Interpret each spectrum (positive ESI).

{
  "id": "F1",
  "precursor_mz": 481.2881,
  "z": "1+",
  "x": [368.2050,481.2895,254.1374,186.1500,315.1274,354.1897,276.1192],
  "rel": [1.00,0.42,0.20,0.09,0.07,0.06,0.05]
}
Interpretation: Tentative composition C23H42N2NaO7+. Estimated probability 0.63. Elutes at 415 s.
Peak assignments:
481.2895 C23H42N2NaO7+ precursor
276.1192 C13H19NNaO4+

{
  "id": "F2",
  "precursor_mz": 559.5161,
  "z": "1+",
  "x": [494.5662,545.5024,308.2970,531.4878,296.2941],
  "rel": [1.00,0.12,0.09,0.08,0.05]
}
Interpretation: Reads as inorganic or metal-containing ion. Estimated probability 0.65. Elutes at 570 s.

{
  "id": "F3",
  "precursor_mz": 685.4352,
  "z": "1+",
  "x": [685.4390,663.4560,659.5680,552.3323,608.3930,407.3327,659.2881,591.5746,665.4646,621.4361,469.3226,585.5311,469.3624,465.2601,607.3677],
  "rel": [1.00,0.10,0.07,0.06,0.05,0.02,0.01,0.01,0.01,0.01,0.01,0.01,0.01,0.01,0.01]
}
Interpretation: Ion formula C42H63NaO4P+; adduct and structure open. A better scan would help confirm this. Elutes at 589 s.

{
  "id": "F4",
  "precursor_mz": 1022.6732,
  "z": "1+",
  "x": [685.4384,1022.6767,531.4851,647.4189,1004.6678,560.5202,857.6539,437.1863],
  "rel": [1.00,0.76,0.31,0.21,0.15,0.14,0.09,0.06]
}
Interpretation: Tentatively Surfactin B, CC(C)CCCCCCCCC1CC(=O)NC(CCC(=O)O)C(=O)NC(CC(C)C)C(=O)NC(CC(C)C)C(=O)NC(C(C)C)C(=O)NC(CC(=O)O)C(=O)NC(CC(C)C)C(=O)NC(CC(C)C)C(=O)O1 or a related isomer (C52H91N7O13, [M+H]+). A better scan would help confirm this. Estimated probability 0.68. Elutes at 593 s.
Peak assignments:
1022.6767 C52H92N7O13+ precursor
1004.6678 C52H90N7O12+ (loss of H2O)
Chance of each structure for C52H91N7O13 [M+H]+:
Surfactin B, CC(C)CCCCCCCCC1CC(=O)NC(CCC(=O)O)C(=O)NC(CC(C)C)C(=O)NC(CC(C)C)C(=O)NC(C(C)C)C(=O)NC(CC(=O)O)C(=O)NC(CC(C)C)C(=O)NC(CC(C)C)C(=O)O1: 12%
something else: 88%

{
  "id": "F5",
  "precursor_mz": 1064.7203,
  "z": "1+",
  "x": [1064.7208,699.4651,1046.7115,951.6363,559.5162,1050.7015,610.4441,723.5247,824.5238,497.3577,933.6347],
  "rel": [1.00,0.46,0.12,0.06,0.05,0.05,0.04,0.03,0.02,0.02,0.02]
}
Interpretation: C55H98N7O13+; most likely C55H97N7O13 as [M+H]+. No structure assigned. Class: Peptidomimetics. Estimated probability 0.77. Elutes at 574 s.
Peak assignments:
1064.7208 C55H98N7O13+ precursor
1050.7015 C54H96N7O13+ (loss of CH2)
1046.7115 C55H96N7O12+ (loss of H2O)
824.5238 C43H74N3O12+

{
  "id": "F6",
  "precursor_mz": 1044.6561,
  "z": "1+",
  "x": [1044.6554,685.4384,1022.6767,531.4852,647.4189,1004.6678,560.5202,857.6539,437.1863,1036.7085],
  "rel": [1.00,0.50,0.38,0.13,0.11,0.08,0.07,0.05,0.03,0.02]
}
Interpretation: Likely Surfactin B, CC(C)CCCCCCCCC1CC(=O)NC(CCC(=O)O)C(=O)NC(CC(C)C)C(=O)NC(CC(C)C)C(=O)NC(C(C)C)C(=O)NC(CC(=O)O)C(=O)NC(CC(C)C)C(=O)NC(CC(C)C)C(=O)O1 or a close isomer (C52H91N7O13, [M+Na]+). Estimated probability 0.75. Elutes at 593 s.
Peak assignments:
1044.6554 C52H91N7NaO13+ precursor
1004.6678 C52H90N7O12+ (loss of HNaO)

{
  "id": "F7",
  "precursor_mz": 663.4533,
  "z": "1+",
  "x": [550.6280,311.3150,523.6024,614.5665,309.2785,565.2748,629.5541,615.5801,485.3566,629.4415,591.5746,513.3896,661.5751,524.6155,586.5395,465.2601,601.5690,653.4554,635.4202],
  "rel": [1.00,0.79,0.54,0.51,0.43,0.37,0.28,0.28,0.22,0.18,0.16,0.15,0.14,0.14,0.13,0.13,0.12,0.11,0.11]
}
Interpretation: Ion formula C42H64O4P+; adduct and structure open. A better scan would help confirm this. Some main peaks are unassigned, so the spectrum may be mixed. Elutes at 591 s.

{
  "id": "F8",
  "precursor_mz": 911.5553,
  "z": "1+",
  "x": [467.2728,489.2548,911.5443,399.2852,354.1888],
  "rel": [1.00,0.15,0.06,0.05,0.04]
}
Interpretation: Tentative composition C44H80N4NaO14+. Another ion of the same compound would help confirm this. Estimated probability 0.60. Elutes at 394 s.

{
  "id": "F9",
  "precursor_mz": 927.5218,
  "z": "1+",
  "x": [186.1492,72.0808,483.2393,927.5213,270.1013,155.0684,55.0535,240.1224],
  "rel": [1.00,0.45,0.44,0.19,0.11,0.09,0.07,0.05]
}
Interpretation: Fragments with one fitting formula: 72.0808 C4H10N+, 55.0535 C4H7+. Elutes at 394 s.

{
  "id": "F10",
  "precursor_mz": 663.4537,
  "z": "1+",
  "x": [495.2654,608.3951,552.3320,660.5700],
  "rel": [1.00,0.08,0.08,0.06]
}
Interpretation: Tentative composition C42H64O4P+. Estimated probability 0.85. Elutes at 584 s.
Peak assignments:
495.2654 C30H40O4P+ (loss of C12H24)
Chance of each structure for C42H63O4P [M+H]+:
Tris(2,4-di-tert-butylphenyl)phosphate, CC(C)(C)c1ccc(OP(=O)(Oc2ccc(C(C)(C)C)cc2C(C)(C)C)Oc2ccc(C(C)(C)C)cc2C(C)(C)C)c(C(C)(C)C)c1: 27%
something else: 73%

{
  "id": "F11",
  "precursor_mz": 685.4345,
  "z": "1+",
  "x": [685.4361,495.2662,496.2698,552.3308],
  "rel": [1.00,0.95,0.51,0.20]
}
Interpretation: Tentatively Tris(2,4-di-tert-butylphenyl)phosphate, CC(C)(C)c1ccc(OP(=O)(Oc2ccc(C(C)(C)C)cc2C(C)(C)C)Oc2ccc(C(C)(C)C)cc2C(C)(C)C)c(C(C)(C)C)c1 or a related isomer (C42H63O4P, [M+Na]+). A better scan would help confirm this. Estimated probability 0.67. Elutes at 573 s.
Peak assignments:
685.4361 C42H63NaO4P+ precursor
552.3308 C32H50NaO4P+•
496.2698 C28H42NaO4P+•
Chance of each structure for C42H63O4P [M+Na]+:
Tris(2,4-di-tert-butylphenyl)phosphate, CC(C)(C)c1ccc(OP(=O)(Oc2ccc(C(C)(C)C)cc2C(C)(C)C)Oc2ccc(C(C)(C)C)cc2C(C)(C)C)c(C(C)(C)C)c1: 23%
something else: 77%

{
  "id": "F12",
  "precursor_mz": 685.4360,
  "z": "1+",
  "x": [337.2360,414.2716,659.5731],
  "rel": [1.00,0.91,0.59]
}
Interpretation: Ion formula C42H63NaO4P+; adduct and structure open. A better scan would help confirm this. Elutes at 557 s.

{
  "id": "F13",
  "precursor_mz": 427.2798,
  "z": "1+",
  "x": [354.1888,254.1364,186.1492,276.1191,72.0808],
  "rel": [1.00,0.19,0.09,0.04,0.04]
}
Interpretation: Tentative composition C22H39N2O6+. A better scan would help confirm this. Elutes at 394 s.

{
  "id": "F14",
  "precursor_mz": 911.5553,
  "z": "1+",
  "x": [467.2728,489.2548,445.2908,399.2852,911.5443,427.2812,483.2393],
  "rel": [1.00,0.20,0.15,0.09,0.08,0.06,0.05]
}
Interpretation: Tentative composition C44H80N4NaO14+. Another ion of the same compound would help confirm this. Estimated probability 0.60. Elutes at 393 s.

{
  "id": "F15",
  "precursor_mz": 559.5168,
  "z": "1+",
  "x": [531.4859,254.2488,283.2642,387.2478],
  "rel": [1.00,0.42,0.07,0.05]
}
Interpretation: Precursor loses C2H4 to 531.4859. Formula candidates: C36H67N2O2+ (59% of fragment height). Elutes at 596 s.

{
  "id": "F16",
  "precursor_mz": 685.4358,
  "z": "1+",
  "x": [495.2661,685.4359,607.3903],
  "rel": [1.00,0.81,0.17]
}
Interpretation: Tentatively Tris(2,4-di-tert-butylphenyl)phosphate, CC(C)(C)c1ccc(OP(=O)(Oc2ccc(C(C)(C)C)cc2C(C)(C)C)Oc2ccc(C(C)(C)C)cc2C(C)(C)C)c(C(C)(C)C)c1 or a related isomer (C42H63O4P, [M+Na]+). A better scan would help confirm this. Estimated probability 0.67. Elutes at 578 s.
Chance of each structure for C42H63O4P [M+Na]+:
Tris(2,4-di-tert-butylphenyl)phosphate, CC(C)(C)c1ccc(OP(=O)(Oc2ccc(C(C)(C)C)cc2C(C)(C)C)Oc2ccc(C(C)(C)C)cc2C(C)(C)C)c(C(C)(C)C)c1: 23%
something else: 77%

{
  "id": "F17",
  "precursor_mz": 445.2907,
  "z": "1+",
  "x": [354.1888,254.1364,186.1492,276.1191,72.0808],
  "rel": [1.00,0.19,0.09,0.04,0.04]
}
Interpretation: Ion formula C22H41N2O7+; adduct and structure open. Another ion of the same compound would help confirm this. Some main peaks are unassigned, so the spectrum may be mixed. Elutes at 394 s.

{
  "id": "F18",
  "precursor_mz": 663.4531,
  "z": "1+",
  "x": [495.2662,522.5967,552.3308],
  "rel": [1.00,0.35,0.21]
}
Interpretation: Ion formula C42H64O4P+; adduct and structure open. A better scan would help confirm this. Estimated probability 0.95. Elutes at 573 s.
Peak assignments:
495.2662 C30H40O4P+ (loss of C12H24)
Chance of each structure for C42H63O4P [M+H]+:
Tris(2,4-di-tert-butylphenyl)phosphate, CC(C)(C)c1ccc(OP(=O)(Oc2ccc(C(C)(C)C)cc2C(C)(C)C)Oc2ccc(C(C)(C)C)cc2C(C)(C)C)c(C(C)(C)C)c1: 28%
tris[3,5-di(butan-2-yl)phenyl] phosphate, CCC(C)c1cc(OP(=O)(Oc2cc(C(C)CC)cc(C(C)CC)c2)Oc2cc(C(C)CC)cc(C(C)CC)c2)cc(C(C)CC)c1: 7%
something else: 65%

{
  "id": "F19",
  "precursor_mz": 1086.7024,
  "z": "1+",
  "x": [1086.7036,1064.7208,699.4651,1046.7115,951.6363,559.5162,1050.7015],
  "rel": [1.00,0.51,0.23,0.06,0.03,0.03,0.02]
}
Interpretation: Tentative composition C55H97N7NaO13+. Another ion of the same compound would help confirm this. Elutes at 574 s.

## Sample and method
Species: Bacillus
Instrument: Waters Vion IMS QTof
Material: fermentation broth supernatant
Extract: ethyl acetate
Strain: Bacillus phylogenetic group B1
Sample metadata: chromatography: Reversed phase; ACQUITY UPLC BEH C18 (50 x 2.1mm,1.7um)
Data set: Metabolomics and Molecular Networking-Guided Screening of Bacillus-Derived Bioactive Compounds Against a Highly Lethal Vibrio Species
Repository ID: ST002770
